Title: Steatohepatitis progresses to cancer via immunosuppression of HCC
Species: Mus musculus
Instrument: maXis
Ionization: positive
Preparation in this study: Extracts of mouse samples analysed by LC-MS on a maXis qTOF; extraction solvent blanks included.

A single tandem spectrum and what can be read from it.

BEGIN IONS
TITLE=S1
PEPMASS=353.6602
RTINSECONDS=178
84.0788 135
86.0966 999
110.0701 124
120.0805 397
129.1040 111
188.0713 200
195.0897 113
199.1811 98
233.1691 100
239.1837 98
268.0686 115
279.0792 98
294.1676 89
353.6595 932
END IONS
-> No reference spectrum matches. No formula scored well. By mass alone: 86.0966 C5H12N+. Often a marker: 86.0966 (leucine or isoleucine immonium); isomers are possible.
